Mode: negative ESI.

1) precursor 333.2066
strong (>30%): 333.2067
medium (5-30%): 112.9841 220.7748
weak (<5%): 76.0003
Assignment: Ion formula probably C20H29O4-.

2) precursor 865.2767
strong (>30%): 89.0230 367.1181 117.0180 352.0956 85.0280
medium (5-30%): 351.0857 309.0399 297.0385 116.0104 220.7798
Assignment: Ion formula probably C40H49O21-.

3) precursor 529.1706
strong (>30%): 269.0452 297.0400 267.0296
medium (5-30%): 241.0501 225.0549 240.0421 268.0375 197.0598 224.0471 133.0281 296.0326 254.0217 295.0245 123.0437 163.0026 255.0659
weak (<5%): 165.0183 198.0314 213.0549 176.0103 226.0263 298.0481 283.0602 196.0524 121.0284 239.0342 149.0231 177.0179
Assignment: Ion C27H29O11-, likely [M-H]- of C27H30O11; structure open. Confidence 0.85.
Peaks:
213.0549 C13H9O3-
224.0471 C14H8O3-•
225.0549 C14H9O3-
240.0421 C14H8O4-•
241.0501 C14H9O4-
255.0659 C15H11O4-
268.0375 C15H8O5-•
269.0452 C15H9O5-
297.0400 C16H9O6-

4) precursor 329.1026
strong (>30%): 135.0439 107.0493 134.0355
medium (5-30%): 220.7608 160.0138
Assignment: Ion C18H17O6-, likely [M-H]- of C18H18O6; structure open.

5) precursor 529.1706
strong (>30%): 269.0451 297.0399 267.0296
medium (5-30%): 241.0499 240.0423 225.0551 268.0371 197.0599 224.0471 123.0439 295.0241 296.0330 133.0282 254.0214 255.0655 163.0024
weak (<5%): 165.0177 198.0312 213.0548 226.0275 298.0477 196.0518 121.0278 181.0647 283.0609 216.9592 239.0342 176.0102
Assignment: Ion C27H29O11-, likely [M-H]- of C27H30O11; structure open. Confidence 0.85.
Peaks:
197.0599 C13H9O2-
225.0551 C14H9O3-
240.0423 C14H8O4-•
241.0499 C14H9O4-
255.0655 C15H11O4-
268.0371 C15H8O5-•
269.0451 C15H9O5-
297.0399 C16H9O6-

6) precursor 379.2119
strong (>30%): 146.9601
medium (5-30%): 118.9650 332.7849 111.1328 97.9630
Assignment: Ion formula C21H31O6-; adduct and structure open. A better scan would help confirm this. Some main peaks are unassigned, so the spectrum may be mixed.

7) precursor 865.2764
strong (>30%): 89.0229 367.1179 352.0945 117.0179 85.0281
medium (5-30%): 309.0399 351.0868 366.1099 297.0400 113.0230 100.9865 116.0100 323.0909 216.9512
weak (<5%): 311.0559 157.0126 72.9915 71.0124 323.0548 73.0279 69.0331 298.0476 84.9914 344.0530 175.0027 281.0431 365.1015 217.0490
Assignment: Ion formula probably C40H49O21-.

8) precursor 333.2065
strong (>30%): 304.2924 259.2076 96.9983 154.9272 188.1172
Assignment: Ion formula probably C20H29O4-. Some main peaks are unassigned, so the spectrum may be mixed.

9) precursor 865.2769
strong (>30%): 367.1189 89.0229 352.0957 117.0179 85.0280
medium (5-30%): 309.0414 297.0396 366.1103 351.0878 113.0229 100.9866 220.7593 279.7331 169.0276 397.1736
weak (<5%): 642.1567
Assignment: Ion formula probably C40H49O21-. Confidence 0.58.
Chance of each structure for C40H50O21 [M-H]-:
COC(=O)C(O)C(OC(C)C(=O)O)OC1C(Oc2c(-c3ccc(OC)cc3)oc3c(CC=C(C)C)c(OC4OC(CO)C(O)C(O)C4O)cc(O)c3c2=O)OC(C)C(O)C1O, p=0.18
not listed, p=0.82
Peaks:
297.0396 C16H9O6-
309.0414 C17H9O6-
351.0878 C20H15O6-
352.0957 C20H16O6-•
367.1189 C21H19O6-

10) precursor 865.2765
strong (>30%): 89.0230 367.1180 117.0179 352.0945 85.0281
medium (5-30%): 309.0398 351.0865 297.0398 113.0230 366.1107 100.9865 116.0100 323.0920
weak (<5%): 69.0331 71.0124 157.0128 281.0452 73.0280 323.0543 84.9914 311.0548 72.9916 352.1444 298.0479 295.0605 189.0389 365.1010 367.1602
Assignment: Ion formula probably C40H49O21-.

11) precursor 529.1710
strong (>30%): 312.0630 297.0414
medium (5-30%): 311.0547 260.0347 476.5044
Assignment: Ion C27H29O11-, likely [M-H]- of C27H30O11; structure open. A better scan would help confirm this. Confidence 0.89.
Chance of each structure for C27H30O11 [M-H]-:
C=C(C)C(O)Cc1c(O)cc(O)c2c(=O)c(OC3OC(C)C(O)C(O)C3O)c(-c3ccc(OC)cc3)oc12, p=0.19
not listed, p=0.81
Peaks:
297.0414 C16H9O6-
312.0630 C17H12O6-•

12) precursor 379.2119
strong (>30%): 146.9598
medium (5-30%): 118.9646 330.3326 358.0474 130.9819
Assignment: Ion formula C21H31O6-; adduct and structure open. A better scan would help confirm this. Some main peaks are unassigned, so the spectrum may be mixed.

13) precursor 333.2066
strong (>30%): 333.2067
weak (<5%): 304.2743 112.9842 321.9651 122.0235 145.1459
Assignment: Ion formula C20H29O4-; adduct and structure open. A better scan would help confirm this.

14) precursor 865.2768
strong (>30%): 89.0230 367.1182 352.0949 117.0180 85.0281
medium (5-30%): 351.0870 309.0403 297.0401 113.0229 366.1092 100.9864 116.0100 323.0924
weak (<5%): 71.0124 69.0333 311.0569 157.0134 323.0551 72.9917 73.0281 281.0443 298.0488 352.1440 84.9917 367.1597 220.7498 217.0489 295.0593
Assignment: Ion formula probably C40H49O21-.

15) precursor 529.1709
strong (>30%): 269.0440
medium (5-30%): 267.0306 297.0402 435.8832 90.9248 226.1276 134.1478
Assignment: Ion formula C27H29O11-; adduct and structure open. A better scan would help confirm this.

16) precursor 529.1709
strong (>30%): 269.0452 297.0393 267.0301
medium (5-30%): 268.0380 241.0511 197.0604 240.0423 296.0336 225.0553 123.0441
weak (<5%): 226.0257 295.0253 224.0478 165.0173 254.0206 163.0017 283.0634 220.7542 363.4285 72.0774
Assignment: Ion C27H29O11-, likely [M-H]- of C27H30O11; structure open. Confidence 0.85.
Peaks:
197.0604 C13H9O2-
225.0553 C14H9O3-
241.0511 C14H9O4-
268.0380 C15H8O5-•
269.0452 C15H9O5-

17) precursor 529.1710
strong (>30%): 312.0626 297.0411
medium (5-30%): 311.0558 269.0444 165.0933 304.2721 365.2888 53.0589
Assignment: Ion formula C27H29O11-; adduct and structure open. A better scan would help confirm this.

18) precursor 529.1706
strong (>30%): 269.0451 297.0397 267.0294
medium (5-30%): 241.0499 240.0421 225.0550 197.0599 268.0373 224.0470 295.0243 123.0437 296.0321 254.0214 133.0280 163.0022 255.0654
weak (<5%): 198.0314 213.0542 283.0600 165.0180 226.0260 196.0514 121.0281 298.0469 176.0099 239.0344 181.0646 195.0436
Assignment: Ion C27H29O11-, likely [M-H]- of C27H30O11; structure open. Confidence 0.85.
Peaks:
197.0599 C13H9O2-
225.0550 C14H9O3-
240.0421 C14H8O4-•
241.0499 C14H9O4-
255.0654 C15H11O4-
268.0373 C15H8O5-•
269.0451 C15H9O5-
297.0397 C16H9O6-

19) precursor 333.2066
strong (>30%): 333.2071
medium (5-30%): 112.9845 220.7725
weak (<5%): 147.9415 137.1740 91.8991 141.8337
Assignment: Ion formula C20H29O4-; adduct and structure open. A better scan would help confirm this.
